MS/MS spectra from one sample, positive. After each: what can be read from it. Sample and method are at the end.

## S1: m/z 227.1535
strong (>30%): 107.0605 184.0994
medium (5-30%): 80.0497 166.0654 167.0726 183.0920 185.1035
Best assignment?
[M+H]+ of C15H18N2, probably N-Isopropyl-N-phenyl-p-phenylenediamine, CC(C)Nc1ccc(Nc2ccccc2)cc1. Estimated probability 0.85. RT = 351 s.
Possible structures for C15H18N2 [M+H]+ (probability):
0.85 N-Isopropyl-N-phenyl-p-phenylenediamine, CC(C)Nc1ccc(Nc2ccccc2)cc1
0.15 something else
Peaks:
80.0497 = C5H6N+ (C10H13N lost)
107.0605 = C6H7N2+ (C9H12 lost)
183.0920 = C12H11N2+ (C3H8 lost)
184.0994 = C12H12N2+•

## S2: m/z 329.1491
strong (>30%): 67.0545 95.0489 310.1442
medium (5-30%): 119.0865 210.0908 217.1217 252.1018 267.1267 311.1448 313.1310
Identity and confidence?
Small ions: 119.0865 C9H11+, 67.0545 C5H7+. RT = 325 s

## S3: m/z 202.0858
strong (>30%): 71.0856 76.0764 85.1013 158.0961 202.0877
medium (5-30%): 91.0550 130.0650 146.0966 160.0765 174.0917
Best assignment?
Best ion formula, uncertain: C12H12NO2+. This spectrum alone may not be enough to confirm it. RT = 345 s

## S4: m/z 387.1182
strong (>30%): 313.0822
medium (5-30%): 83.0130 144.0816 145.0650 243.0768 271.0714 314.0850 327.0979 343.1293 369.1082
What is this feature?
Small ions: 144.0816 C10H10N+, 83.0130 C4H3O2+. Tentative formulas, best first: C19H19N2O7+ (87% of fragment height). RT = 340 s

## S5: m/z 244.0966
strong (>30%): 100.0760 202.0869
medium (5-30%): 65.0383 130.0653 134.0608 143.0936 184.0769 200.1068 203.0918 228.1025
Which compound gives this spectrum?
Best ion formula, uncertain: C14H14NO3+. Estimated probability 0.58. RT = 349 s.
Peaks:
65.0383 = C5H5+ (C9H9NO3 lost)
130.0653 = C9H8N+ (C5H6O3 lost)
134.0608 = C8H8NO+ (C6H6O2 lost)
184.0769 = C12H10NO+ (C2H4O2 lost)
200.1068 = C13H14NO+ (CO2 lost)
202.0869 = C12H12NO2+ (C2H2O lost)

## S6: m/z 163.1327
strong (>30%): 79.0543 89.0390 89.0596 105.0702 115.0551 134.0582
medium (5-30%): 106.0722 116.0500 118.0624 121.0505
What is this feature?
Best ion formula, uncertain: C8H19O3+. RT = 350 s

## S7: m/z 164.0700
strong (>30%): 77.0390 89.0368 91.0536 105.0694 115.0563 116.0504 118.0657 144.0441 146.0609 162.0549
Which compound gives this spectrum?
Ion formula C9H10NO2+; adduct and structure open. RT = 335 s

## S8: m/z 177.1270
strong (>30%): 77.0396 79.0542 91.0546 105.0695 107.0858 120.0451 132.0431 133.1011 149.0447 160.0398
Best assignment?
Small ions: 133.1011 C10H13+, 107.0858 C8H11+, 105.0695 C8H9+, 91.0546 C7H7+, 79.0542 C6H7+. Commonly read as 91.0546 (benzyl or tropylium), though other structures fit. RT = 338 s

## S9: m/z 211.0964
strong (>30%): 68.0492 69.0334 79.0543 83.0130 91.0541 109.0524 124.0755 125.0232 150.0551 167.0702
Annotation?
Neutral losses: C5H8O4 to 79.0543. Small ions: 91.0541 C7H7+, 83.0130 C4H3O2+, 79.0543 C6H7+, 68.0492 C4H6N+. Commonly read as 91.0541 (benzyl or tropylium), though other structures fit. RT = 326 s

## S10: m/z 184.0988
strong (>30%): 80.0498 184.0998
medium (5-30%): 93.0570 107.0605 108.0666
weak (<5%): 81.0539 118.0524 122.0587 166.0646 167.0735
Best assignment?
Neutral losses: NH3 to 167.0735. Small ions: 107.0605 C6H7N2+, 80.0498 C5H6N+. RT = 351 s

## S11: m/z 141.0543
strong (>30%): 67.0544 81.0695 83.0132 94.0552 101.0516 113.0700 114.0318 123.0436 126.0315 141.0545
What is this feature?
C7H9O3+; most likely C7H8O3 as [M+H]+. No structure assigned. Estimated probability 0.72. RT = 346 s.
Peaks:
67.0544 = C5H7+ (C2H2O3 lost)
83.0132 = C4H3O2+ (C3H6O lost)
123.0436 = C7H7O2+ (H2O lost)
126.0315 = C6H6O3+•
141.0545 = C7H9O3+ (precursor)

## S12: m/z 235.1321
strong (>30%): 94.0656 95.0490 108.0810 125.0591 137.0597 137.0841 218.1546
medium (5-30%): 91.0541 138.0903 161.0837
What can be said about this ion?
Small ions: 91.0541 C7H7+. Commonly read as 91.0541 (benzyl or tropylium), though other structures fit. RT = 327 s

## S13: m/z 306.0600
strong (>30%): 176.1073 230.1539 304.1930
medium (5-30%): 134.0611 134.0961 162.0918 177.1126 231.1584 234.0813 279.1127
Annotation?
Unassigned. RT = 335 s

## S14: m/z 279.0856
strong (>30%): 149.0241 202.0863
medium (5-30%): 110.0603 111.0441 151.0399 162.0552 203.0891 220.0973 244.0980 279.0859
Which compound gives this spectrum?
Best ion formula, uncertain: C14H15O6+. Some main peaks are unassigned, so the spectrum may be mixed. RT = 347 s

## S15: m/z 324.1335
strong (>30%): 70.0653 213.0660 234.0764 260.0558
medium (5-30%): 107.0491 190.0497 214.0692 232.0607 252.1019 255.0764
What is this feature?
Best ion formula, uncertain: C18H18N3O3+. Estimated probability 0.60. RT = 331 s.
Peaks:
70.0653 = C4H8N+
107.0491 = C7H7O+
190.0497 = C10H8NO3+ (C8H10N2 lost)
213.0660 = C12H9N2O2+ (C6H9NO lost)
252.1019 = C16H14NO2+ (C2H4N2O lost)
255.0764 = C14H11N2O3+ (C4H7N lost)

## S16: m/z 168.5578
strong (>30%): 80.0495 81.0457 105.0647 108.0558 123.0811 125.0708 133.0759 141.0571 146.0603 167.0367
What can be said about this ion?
No annotation. RT = 332 s

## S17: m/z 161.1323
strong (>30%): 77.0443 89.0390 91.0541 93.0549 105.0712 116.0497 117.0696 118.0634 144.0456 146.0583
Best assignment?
Best ion formula, uncertain: C12H17+. Some main peaks are unassigned, so the spectrum may be mixed. RT = 337 s

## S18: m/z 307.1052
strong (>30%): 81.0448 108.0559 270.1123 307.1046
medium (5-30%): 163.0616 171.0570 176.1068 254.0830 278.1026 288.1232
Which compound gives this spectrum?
Small ions: 81.0448 C4H5N2+. RT = 340 s

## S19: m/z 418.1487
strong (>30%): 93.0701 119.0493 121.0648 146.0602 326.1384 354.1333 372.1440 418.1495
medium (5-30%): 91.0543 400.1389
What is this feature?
C21H24NO8+; most likely C21H23NO8 as [M+H]+. No structure assigned. Estimated probability 0.84. RT = 329 s.
Peaks:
91.0543 = C7H7+
93.0701 = C7H9+
119.0493 = C8H7O+
121.0648 = C8H9O+
146.0602 = C9H8NO+
326.1384 = C19H20NO4+ (C2H4O4 lost)
354.1333 = C20H20NO5+ (CH2O2 + H2O lost)
372.1440 = C20H22NO6+ (CH2O2 lost)
400.1389 = C21H22NO7+ (H2O lost)
418.1495 = C21H24NO8+ (precursor)

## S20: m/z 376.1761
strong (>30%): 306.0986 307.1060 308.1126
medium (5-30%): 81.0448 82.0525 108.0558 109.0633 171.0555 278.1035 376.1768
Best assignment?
Small ions: 81.0448 C4H5N2+. Tentative formulas, best first: C21H22N5O2+ (94% of fragment height). RT = 339 s

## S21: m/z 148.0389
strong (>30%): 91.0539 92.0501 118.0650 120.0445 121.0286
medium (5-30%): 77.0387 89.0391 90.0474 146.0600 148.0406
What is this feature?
C8H6NO2+; most likely C8H5NO2 as [M+H]+. No structure assigned. Estimated probability 0.89. RT = 336 s.
Possible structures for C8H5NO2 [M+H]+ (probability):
0.10 Indole-5,6-quinone, O=C1C=c2cc[nH]c2=CC1=O
0.05 Isatin, O=C1C(O)=Nc2ccccc21
0.85 something else
Peaks:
77.0387 = C6H5+ (C2HNO2 lost)
89.0391 = C7H5+ (CHNO2 lost)
90.0474 = C7H6+•
92.0501 = C6H6N+ (C2O2 lost)
120.0445 = C7H6NO+ (CO lost)
121.0286 = C7H5O2+ (HCN lost)
148.0406 = C8H6NO2+ (precursor)

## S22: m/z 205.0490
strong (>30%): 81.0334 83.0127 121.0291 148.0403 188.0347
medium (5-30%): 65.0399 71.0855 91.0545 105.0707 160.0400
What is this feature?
Ion formula C11H9O4+; adduct and structure open. Some main peaks are unassigned, so the spectrum may be mixed. RT = 339 s

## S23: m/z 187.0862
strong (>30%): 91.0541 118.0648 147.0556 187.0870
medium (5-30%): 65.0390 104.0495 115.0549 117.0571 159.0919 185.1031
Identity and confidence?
C11H11N2O+; most likely C11H10N2O as [M+H]+. No structure assigned. Estimated probability 0.84. RT = 346 s.
Peaks:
65.0390 = C5H5+ (C6H6N2O lost)
91.0541 = C7H7+ (C4H4N2O lost)
104.0495 = C7H6N+ (C4H5NO lost)
115.0549 = C9H7+ (C2H4N2O lost)
117.0571 = C8H7N+•
118.0648 = C8H8N+ (C3H3NO lost)
147.0556 = C8H7N2O+ (C3H4 lost)
159.0919 = C10H11N2+ (CO lost)
187.0870 = C11H11N2O+ (precursor)

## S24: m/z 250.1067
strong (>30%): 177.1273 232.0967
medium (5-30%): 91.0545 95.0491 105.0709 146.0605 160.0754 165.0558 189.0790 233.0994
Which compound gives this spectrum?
C13H16NO4+; most likely C13H15NO4 as [M+H]+. No structure assigned. Estimated probability 0.72. RT = 344 s.
Peaks:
91.0545 = C7H7+ (C6H9NO4 lost)
95.0491 = C6H7O+ (C7H9NO3 lost)
105.0709 = C8H9+ (C5H7NO4 lost)
146.0605 = C9H8NO+ (C4H8O3 lost)
160.0754 = C10H10NO+ (C3H6O3 lost)
189.0790 = C11H11NO2+•
232.0967 = C13H14NO3+ (H2O lost)

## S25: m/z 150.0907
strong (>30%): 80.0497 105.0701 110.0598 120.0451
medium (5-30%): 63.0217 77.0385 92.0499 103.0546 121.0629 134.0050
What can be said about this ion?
C9H12NO+; most likely C9H11NO as [M+H]+. No structure assigned. Estimated probability 0.84. RT = 334 s.
Peaks:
77.0385 = C6H5+ (C3H7NO lost)
80.0497 = C5H6N+ (C4H6O lost)
92.0499 = C6H6N+ (C3H6O lost)
103.0546 = C8H7+ (CH5NO lost)
105.0701 = C8H9+ (CH3NO lost)
110.0598 = C6H8NO+ (C3H4 lost)
120.0451 = C7H6NO+ (C2H6 lost)

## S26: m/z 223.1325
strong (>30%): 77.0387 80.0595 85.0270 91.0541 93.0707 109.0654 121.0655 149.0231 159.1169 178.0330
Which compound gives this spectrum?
Ion formula C13H19O3+; adduct and structure open. RT = 326 s

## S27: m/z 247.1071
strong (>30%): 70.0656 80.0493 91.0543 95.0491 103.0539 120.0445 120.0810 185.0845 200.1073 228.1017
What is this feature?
Best ion formula, uncertain: C13H15N2O3+. Estimated probability 0.60. RT = 328 s.
Peaks:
70.0656 = C4H8N+ (C9H7NO3 lost)
80.0493 = C5H6N+ (C8H9NO3 lost)
91.0543 = C7H7+ (C6H8N2O3 lost)
95.0491 = C6H7O+ (C7H8N2O2 lost)
103.0539 = C8H7+ (C5H8N2O3 lost)
120.0445 = C7H6NO+ (C6H9NO2 lost)
120.0810 = C8H10N+ (C5H5NO3 lost)
185.0845 = C12H11NO+•

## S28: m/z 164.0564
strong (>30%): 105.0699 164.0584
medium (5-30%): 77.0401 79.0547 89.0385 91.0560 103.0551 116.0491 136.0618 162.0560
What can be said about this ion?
Best ion formula, uncertain: C6H6N5O+. May be an in-source fragment. Some main peaks are unassigned, so the spectrum may be mixed. RT = 342 s

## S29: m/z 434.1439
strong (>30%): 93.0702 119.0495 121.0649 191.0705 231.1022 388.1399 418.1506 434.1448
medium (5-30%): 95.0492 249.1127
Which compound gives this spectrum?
Best ion formula, uncertain: C21H24NO9+. Estimated probability 0.88. RT = 326 s.
Possible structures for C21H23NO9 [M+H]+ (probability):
0.20 Tolmetin glucuronide, Cc1ccc(C(=O)c2ccc(CC(=O)OC3OC(C(=O)O)C(O)C(O)C3O)n2C)cc1
0.80 something else
Peaks:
93.0702 = C7H9+
95.0492 = C6H7O+
119.0495 = C8H7O+
121.0649 = C8H9O+
191.0705 = C11H11O3+
231.1022 = C14H15O3+
249.1127 = C14H17O4+ (C7H7NO5 lost)
388.1399 = C20H22NO7+ (CH2O2 lost)
434.1448 = C21H24NO9+ (precursor)

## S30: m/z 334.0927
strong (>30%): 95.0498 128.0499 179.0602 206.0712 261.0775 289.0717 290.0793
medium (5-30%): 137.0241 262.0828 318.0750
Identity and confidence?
Best ion formula, uncertain: C17H12N5O3+. Estimated probability 0.60. RT = 351 s.
Peaks:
128.0499 = C9H6N+
137.0241 = C7H5O3+ (C10H7N5 lost)
179.0602 = C12H7N2+ (C5H5N3O3 lost)
206.0712 = C13H8N3+ (C4H4N2O3 lost)
261.0775 = C15H9N4O+ (C2H3NO2 lost)
289.0717 = C16H9N4O2+ (CH3NO lost)
290.0793 = C16H10N4O2+•
318.0750 = C17H10N4O3+•

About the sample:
Sample origin: Penicillium chrysogenum
Instrument: impact II
Preparation in this study: Fungal extracts analyzed on a Bruker Impact II QTOF mass spectrometer.
This injection: material: fungal extract
Dataset: Set of Amazonian fungal strains part 3
Accession: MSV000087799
